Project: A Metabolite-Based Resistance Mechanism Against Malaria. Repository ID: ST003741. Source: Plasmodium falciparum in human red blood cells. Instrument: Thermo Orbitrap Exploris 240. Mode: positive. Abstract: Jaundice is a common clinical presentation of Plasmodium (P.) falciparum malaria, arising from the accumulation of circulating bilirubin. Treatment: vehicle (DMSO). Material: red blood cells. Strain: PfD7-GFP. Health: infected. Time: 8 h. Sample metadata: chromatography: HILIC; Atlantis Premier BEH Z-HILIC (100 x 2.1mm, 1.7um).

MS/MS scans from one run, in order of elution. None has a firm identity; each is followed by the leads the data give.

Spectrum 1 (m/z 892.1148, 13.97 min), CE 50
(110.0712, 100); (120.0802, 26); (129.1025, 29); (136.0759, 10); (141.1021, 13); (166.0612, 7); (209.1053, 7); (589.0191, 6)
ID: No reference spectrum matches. No formula scored well. Small ions: 141.1021 C7H13N2O+, 136.0759 C8H10NO+, 129.1025 C6H13N2O+, 120.0802 C8H10N+, 110.0712 C5H8N3+. The spectrum may be mixed.

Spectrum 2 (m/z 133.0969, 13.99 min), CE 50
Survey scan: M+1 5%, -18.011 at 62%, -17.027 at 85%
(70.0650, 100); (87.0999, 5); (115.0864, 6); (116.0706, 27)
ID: Likely Ornithine, NCCCC(N)C(=O)O (C5H12N2O2, [M+H]+). Likely class: Carboxylic acids and derivatives.
Peak formulas, by exact mass: 116.0706 = C5H10NO2+ (loss of NH3); 115.0864 = C5H11N2O+ (loss of H2O); 70.0650 = C4H8N+ (loss of CH5NO2)
Possible structures for C5H12N2O2 [M+H]+ (probability): Ornithine, NCCCC(N)C(=O)O 83%; other 17%

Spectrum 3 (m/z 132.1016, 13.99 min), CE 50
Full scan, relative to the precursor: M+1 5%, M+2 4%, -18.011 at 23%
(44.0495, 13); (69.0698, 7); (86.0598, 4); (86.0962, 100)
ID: Likely Leucine, CC(C)CC(N)C(=O)O or a close isomer (C6H13NO2, [M+H]+). Likely class: Carboxylic acids and derivatives.
Peak formulas, by exact mass: 86.0962 = C5H12N+ (loss of CH2O2); 86.0598 = C4H8NO+ (loss of C2H6O); 69.0698 = C5H9+ (loss of CH5NO2); 44.0495 = C2H6N+ (loss of C4H8O2)
Possible structures for C6H13NO2 [M+H]+ (probability): Leucine, CC(C)CC(N)C(=O)O 83%; other 17%

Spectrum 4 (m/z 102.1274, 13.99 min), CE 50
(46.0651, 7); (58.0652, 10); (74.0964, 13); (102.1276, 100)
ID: Likely Triethylamine, CCN(CC)CC (C6H15N, [M+H]+). Likely class: Organonitrogen compounds.
Peak formulas, by exact mass: 102.1276 = precursor; 74.0964 = C4H12N+ (loss of C2H4); 58.0652 = C3H8N+ (loss of C3H8); 46.0651 = C2H8N+ (loss of C4H8)
Possible structures for C6H15N [M+H]+ (probability): Triethylamine, CCN(CC)CC 71%; other 29%

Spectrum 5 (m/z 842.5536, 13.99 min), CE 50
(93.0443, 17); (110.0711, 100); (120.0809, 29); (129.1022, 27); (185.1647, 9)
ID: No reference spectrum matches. No formula scored well. Small ions: 129.1022 C6H13N2O+, 120.0809 C8H10N+, 110.0711 C5H8N3+, 93.0443 C5H5N2+. The spectrum may be mixed.

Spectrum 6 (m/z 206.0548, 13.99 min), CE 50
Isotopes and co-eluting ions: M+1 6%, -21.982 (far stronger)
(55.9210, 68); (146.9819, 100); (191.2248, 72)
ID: Ion formula probably C5H14NNaO4P+.

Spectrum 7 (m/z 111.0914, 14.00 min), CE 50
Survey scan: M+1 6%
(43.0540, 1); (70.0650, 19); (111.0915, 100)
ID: The ion is C6H11N2+. This scan alone may not settle the call.
Peak formulas, by exact mass: 111.0915 = precursor; 70.0650 = C4H8N+ (loss of C2H3N); 43.0540 = C3H7+ (loss of C3H4N2)

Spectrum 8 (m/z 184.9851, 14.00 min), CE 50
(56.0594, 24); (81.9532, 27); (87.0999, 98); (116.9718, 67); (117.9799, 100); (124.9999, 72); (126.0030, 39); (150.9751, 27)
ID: Likely inorganic or metal-containing ion. This scan alone may not settle the call. The spectrum may be mixed.

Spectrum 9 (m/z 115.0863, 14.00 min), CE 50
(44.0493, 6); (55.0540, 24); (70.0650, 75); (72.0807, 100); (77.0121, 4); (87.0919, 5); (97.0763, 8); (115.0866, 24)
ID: Likely formula C5H10N2O ([M+H]+, ion C5H11N2O+). Likely class: Carboxylic acids and derivatives. The spectrum may be mixed.
Peak formulas, by exact mass: 115.0866 = precursor; 97.0763 = C5H9N2+ (loss of H2O); 87.0919 = C4H11N2+ (loss of CO); 72.0807 = C4H10N+ (loss of HNCO); 70.0650 = C4H8N+ (loss of CH3NO); 55.0540 = C4H7+ (loss of CH4N2O); 44.0493 = C2H6N+ (loss of C3H5NO)
Possible structures (probability): 3-aminopiperidin-2-one, NC1CCCNC1=O as [M+H]+ 46%; Ornithine, NCCCC(N)C(=O)O as [M+H-H2O]+ 18%; other 36%

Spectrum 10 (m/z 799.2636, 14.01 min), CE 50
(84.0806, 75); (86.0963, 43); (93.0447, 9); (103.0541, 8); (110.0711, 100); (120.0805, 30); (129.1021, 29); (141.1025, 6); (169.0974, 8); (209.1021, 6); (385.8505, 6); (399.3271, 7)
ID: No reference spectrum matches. No formula scored well. Small ions: 169.0974 C8H13N2O2+, 141.1025 C7H13N2O+, 129.1021 C6H13N2O+, 120.0805 C8H10N+, 110.0711 C5H8N3+, 103.0541 C8H7+, 93.0447 C5H5N2+, 86.0963 C5H12N+, 84.0806 C5H10N+. The spectrum may be mixed.

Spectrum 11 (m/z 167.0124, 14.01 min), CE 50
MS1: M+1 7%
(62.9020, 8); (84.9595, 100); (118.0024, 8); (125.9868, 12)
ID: Likely inorganic or metal-containing ion.

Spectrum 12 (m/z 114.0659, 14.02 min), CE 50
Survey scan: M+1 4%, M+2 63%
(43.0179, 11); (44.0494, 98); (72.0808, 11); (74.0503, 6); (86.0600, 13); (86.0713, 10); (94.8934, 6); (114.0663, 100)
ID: Likely Creatinine, CN1CC(=O)NC1=N (C4H7N3O, [M+H]+). Likely class: Carboxylic acids and derivatives.
Peak formulas, by exact mass: 114.0663 = precursor; 86.0713 = C3H8N3+ (loss of CO); 44.0494 = C2H6N+ (loss of C2H2N2O); 43.0179 = C2H3O+ (loss of C2H5N3)
Possible structures for C4H7N3O [M+H]+ (probability): Creatinine, CN1CC(=O)NC1=N 87%; other 13%

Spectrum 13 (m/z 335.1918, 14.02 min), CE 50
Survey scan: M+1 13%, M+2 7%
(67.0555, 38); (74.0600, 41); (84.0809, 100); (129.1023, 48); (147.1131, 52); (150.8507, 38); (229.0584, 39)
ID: Ion formula probably C13H27N4O6+.
Peak formulas, by exact mass: 147.1131 = C6H15N2O2+ (loss of C7H12N2O4); 129.1023 = C6H13N2O+; 84.0809 = C5H10N+; 74.0600 = C3H8NO+
Possible structures for C13H26N4O6 [M+H]+ (probability): Thr-Ser-Lys, CC(O)C(N)C(=O)NC(CO)C(=O)NC(CCCCN)C(=O)O 26%; serylthreonyllysine, CC(O)C(NC(=O)C(N)CO)C(=O)NC(CCCCN)C(=O)O 6%; Thr-Lys-Ser, CC(O)C(N)C(=O)NC(CCCCN)C(=O)NC(CO)C(=O)O 4%; Lys-Thr-Ser, CC(O)C(NC(=O)C(N)CCCCN)C(=O)NC(CO)C(=O)O 4%; Lys-Ser-Thr, CC(O)C(NC(=O)C(CO)NC(=O)C(N)CCCCN)C(=O)O 4%; other 56%

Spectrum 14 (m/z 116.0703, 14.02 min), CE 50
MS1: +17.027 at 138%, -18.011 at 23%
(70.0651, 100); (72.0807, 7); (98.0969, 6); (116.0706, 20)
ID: Likely formula C5H9NO2 ([M+H]+, ion C5H10NO2+). Likely class: Carboxylic acids and derivatives.
Peak formulas, by exact mass: 116.0706 = precursor; 72.0807 = C4H10N+ (loss of CO2); 70.0651 = C4H8N+ (loss of CH2O2)
Possible structures for C5H9NO2 [M+H]+ (probability): Proline, O=C(O)C1CCCN1 37%; Allylglycine, C=CCC(N)C(=O)O 4%; other 59%

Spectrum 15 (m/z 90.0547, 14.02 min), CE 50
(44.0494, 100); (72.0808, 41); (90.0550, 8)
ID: Tentatively Alanine, CC(N)C(=O)O (C3H7NO2, [M+H]+). Likely class: Carboxylic acids and derivatives.
Peak formulas, by exact mass: 90.0550 = precursor; 44.0494 = C2H6N+ (loss of CH2O2)
Possible structures for C3H7NO2 [M+H]+ (probability): Alanine, CC(N)C(=O)O 51%; Sarcosine, CNCC(=O)O 13%; other 36%
